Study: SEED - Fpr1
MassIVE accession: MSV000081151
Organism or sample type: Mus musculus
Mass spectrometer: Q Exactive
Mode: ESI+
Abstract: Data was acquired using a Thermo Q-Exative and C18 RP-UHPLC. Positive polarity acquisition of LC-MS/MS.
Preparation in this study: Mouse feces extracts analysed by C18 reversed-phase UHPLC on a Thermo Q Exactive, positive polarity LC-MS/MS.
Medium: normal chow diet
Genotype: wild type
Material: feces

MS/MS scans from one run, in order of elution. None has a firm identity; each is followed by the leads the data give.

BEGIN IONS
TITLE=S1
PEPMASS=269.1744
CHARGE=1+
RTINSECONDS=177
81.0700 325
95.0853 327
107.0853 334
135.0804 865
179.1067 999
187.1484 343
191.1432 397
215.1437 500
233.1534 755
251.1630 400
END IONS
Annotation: Precursor loses H2O to 251.1630, 2 H2O to 233.1534, 3 H2O to 215.1437. Low-mass fragments fit 135.0804 C9H11O+, 107.0853 C8H11+, 95.0853 C7H11+, 81.0700 C6H9+. No confident formula. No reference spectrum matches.

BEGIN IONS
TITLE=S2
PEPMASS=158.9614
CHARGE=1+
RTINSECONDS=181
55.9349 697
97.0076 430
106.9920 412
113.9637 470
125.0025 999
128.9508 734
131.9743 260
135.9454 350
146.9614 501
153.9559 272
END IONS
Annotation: Reads as inorganic or metal-containing ion.

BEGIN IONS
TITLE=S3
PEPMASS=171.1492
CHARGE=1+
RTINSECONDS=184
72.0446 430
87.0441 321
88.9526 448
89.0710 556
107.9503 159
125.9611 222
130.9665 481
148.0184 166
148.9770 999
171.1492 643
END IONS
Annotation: C9H19N2O+; most likely C9H18N2O as [M+H]+. No structure assigned. Much of the strong signal is not assigned to this ion.

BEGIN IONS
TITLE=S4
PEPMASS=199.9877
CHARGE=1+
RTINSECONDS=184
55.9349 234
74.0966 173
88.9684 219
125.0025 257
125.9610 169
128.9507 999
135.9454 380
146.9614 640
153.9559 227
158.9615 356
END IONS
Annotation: Reads as inorganic or metal-containing ion.

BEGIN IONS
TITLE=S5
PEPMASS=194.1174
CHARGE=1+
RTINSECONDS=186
58.0656 153 C3H8N+
107.0493 24 C7H7O+ (C4H9NO lost)
135.0441 544 C8H7O2+ (C3H9N lost)
136.0472 20
170.9726 24
194.1176 999 C11H16NO2+ (precursor)
END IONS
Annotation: Tentatively (4-carboxyphenyl)methyl-trimethylazanium, C[N+](C)(C)Cc1ccc(C(=O)O)cc1 (C11H16NO2, [M]+).
Chance of each structure for C11H16NO2 [M]+: (4-carboxyphenyl)methyl-trimethylazanium, C[N+](C)(C)Cc1ccc(C(=O)O)cc1, p=0.58; (3-carboxyphenyl)methyl-trimethylazanium, C[N+](C)(C)Cc1cccc(C(=O)O)c1, p=0.06; something else, p=0.36

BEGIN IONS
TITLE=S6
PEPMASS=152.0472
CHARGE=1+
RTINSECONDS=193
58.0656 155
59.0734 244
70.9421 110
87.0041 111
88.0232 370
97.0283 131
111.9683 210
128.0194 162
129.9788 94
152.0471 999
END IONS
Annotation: Ion formula probably C6H11KNO+. Another ion of the same compound would help confirm this.

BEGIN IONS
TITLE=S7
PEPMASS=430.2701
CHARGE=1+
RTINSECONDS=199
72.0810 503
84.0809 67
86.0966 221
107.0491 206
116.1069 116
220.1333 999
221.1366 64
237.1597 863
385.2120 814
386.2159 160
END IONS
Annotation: Precursor loses C2H7N to 385.2120. Low-mass fragments fit 86.0966 C5H12N+, 84.0809 C5H10N+, 72.0810 C4H10N+. Possible markers: 86.0966 (leucine or isoleucine immonium). Ranked ion formulas (unconfirmed): C24H36N3O4+ (90% of fragment height). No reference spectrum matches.

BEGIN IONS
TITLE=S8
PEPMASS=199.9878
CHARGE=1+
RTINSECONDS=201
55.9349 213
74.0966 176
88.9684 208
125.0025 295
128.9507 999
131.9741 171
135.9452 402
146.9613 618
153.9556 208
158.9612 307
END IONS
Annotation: Reads as inorganic or metal-containing ion.

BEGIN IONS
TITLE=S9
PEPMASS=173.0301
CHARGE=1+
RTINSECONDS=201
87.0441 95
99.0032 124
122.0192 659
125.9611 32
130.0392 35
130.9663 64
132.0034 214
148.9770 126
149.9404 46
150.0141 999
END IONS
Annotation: Reads as inorganic or metal-containing ion. A better scan would help confirm this.

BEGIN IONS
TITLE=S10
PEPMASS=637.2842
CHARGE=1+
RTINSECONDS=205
140.0704 639 C7H10NO2+
142.0865 198 C7H12NO2+
148.0755 828 C9H10NO+
149.0794 228
287.1387 424 C16H19N2O3+
288.1425 252
305.1491 999 C16H21N2O4+
306.1520 655
307.1553 97
327.1331 172 C18H19N2O4+
END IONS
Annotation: Ion formula probably C33H41N4O9+. A better scan would help confirm this.

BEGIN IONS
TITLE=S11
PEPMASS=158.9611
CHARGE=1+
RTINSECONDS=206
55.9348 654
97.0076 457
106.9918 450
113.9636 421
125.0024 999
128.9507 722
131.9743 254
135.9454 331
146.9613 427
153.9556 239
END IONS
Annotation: Reads as inorganic or metal-containing ion.

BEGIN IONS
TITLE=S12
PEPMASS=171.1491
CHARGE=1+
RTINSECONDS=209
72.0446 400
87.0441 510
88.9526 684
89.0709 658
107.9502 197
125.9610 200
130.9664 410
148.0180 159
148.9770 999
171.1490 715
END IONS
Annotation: C9H19N2O+; most likely C9H18N2O as [M+H]+. No structure assigned. Much of the strong signal is not assigned to this ion.

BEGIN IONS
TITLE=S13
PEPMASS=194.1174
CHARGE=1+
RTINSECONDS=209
58.0655 169 C3H8N+
107.0490 26 C7H7O+ (C4H9NO lost)
111.9682 22
135.0440 597 C8H7O2+ (C3H9N lost)
136.0477 28
194.1174 999 C11H16NO2+ (precursor)
END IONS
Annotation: Tentatively (4-carboxyphenyl)methyl-trimethylazanium, C[N+](C)(C)Cc1ccc(C(=O)O)cc1 (C11H16NO2, [M]+).
Chance of each structure for C11H16NO2 [M]+: (4-carboxyphenyl)methyl-trimethylazanium, C[N+](C)(C)Cc1ccc(C(=O)O)cc1, p=0.57; (3-carboxyphenyl)methyl-trimethylazanium, C[N+](C)(C)Cc1cccc(C(=O)O)c1, p=0.06; something else, p=0.37

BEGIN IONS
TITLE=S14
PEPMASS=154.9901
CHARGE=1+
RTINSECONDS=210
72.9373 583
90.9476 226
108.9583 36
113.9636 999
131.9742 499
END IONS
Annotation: Reads as inorganic or metal-containing ion.

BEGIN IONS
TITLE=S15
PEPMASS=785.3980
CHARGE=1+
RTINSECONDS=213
70.0654 56 C4H8N+
84.0809 241 C5H10N+
116.0707 34
132.0841 999 C6H14NS+
213.1233 151
260.1420 52
288.1369 218
387.2060 183
573.2859 69
END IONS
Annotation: C38H57N8O8S+; most likely C38H56N8O8S as [M+H]+. No structure assigned.
Chance of each structure for C38H56N8O8S [M+H]+: CSCCC(C(=O)NC(CCC(N)=O)C(=O)NC(C(=O)NC(Cc1c[nH]c2ccccc12)C(=O)N1CCCC1C(=O)N1CCCC1C(=O)O)C(C)C)N(C)C (in silico), p=0.10; something else, p=0.90
